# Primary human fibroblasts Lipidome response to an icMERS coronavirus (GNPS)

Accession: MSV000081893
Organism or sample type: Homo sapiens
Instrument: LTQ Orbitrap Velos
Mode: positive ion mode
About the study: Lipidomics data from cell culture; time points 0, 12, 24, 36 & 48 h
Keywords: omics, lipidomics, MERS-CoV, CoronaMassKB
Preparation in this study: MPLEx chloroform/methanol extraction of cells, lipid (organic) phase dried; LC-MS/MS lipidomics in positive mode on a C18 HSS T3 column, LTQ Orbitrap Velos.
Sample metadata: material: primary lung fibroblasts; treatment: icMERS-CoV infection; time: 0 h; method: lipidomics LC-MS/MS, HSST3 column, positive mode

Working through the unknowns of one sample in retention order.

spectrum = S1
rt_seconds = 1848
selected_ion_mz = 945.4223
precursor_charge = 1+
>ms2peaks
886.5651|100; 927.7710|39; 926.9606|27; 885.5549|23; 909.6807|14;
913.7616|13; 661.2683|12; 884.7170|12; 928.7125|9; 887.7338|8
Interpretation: Ion formula probably C52H65O16+.

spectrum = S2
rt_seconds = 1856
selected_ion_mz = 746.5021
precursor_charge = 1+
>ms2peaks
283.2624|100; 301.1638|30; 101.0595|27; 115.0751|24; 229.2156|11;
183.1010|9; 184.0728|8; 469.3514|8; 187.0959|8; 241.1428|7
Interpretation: Formula candidates: C39H72NO12+, score 0.62. Assuming C39H72NO12+: assigned ions: 469.3514 C27H49O6+, 301.1638 C15H25O6+, 283.2624 C18H35O2+, 241.1428 C13H21O4+, 229.2156 C14H29O2+, 187.0959 C9H15O4+, 183.1010 C10H15O3+, 115.0751 C6H11O2+, 101.0595 C5H9O2+. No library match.

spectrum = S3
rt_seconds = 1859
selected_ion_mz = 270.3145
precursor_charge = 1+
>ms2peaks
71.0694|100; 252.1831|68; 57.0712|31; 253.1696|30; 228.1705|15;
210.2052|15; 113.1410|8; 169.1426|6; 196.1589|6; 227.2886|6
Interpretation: Ion formula probably C18H40N+. Much of the strong signal is not assigned to this ion.

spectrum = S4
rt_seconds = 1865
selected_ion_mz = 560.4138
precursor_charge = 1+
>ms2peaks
283.2624|100 = C18H35O2+; 115.0751|50 = C6H11O2+; 229.2155|11 = C14H29O2+; 315.1791|6 = C16H27O6+; 227.1996|3;
183.1007|3; 213.1840|3; 211.2049|3; 201.1115|3; 185.1529|2
Interpretation: Ion C30H58NO8+, likely [M+NH4]+ of C30H54O8; structure open. Estimated probability 0.78.

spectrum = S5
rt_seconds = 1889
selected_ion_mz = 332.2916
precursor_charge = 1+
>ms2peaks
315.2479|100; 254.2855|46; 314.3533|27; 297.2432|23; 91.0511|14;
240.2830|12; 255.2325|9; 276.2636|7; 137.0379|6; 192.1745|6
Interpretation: Ion formula probably C20H39NNaO+. Another ion of the same compound would help confirm this.

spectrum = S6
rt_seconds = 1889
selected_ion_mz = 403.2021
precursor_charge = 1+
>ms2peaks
347.1398|100 = C19H24O4P+ loss of C4H8; 403.2024|83 = precursor; 291.0776|40 = C15H16O4P+; 197.0357|9 = C9H10O3P+; 118.1224|4;
286.3098|4; 384.3331|3
Interpretation: Ion formula probably C23H32O4P+. Estimated probability 0.60.
Ranked candidates for C23H31O4P [M+H]+: Cc1cc2c(c(C(C)(C)C)c1)OP(=O)(O)Oc1c(cc(C)cc1C(C)(C)C)C2: 16%; none of these: 84%

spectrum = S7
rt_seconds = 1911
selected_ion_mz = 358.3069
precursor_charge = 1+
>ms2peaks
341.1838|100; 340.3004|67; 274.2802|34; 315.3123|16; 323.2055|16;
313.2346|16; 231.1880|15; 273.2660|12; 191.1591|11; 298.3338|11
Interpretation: Ion formula C22H41NNaO+; adduct and structure open. Another ion of the same compound would help confirm this.

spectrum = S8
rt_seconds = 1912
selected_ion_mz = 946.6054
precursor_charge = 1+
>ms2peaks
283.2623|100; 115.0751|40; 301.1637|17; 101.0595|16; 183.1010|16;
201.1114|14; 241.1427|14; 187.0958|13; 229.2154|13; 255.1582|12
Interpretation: By mass alone: 115.0751 C6H11O2+, 101.0595 C5H9O2+. Formula: undetermined. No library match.
